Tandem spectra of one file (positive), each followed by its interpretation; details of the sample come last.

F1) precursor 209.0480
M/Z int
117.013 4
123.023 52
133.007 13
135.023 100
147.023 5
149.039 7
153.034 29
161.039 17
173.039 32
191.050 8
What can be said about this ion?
Probably not a sample metabolite as such: calcium adduct ion, CaC9H13O3+. Confidence 0.57. Observed at 17.1 min.

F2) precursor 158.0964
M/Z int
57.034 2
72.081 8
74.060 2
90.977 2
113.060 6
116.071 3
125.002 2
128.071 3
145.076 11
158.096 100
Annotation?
Ion formula probably C11H12N+. May be an in-source fragment. Observed at 17.1 min.

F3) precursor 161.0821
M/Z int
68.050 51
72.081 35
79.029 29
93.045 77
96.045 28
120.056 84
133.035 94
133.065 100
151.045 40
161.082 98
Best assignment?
The ion is C8H9N4+. A better scan would help confirm this. Confidence 0.98. Observed at 17.1 min.
Peaks: 161.082 C8H9N4+ precursor | 133.065 C7H7N3+• | 120.056 C6H6N3+ (C2H3N lost) | 93.045 C5H5N2+ (C3H4N2 lost) | 79.029 C4H3N2+ (C4H6N2 lost) | 68.050 C4H6N+ (C4H3N3 lost)

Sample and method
Mass spectrometer: Q Exactive HF
Preparation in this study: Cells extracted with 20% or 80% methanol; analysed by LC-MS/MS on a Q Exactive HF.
Run type: medium control
Medium: LB
Extract: 80% methanol
Data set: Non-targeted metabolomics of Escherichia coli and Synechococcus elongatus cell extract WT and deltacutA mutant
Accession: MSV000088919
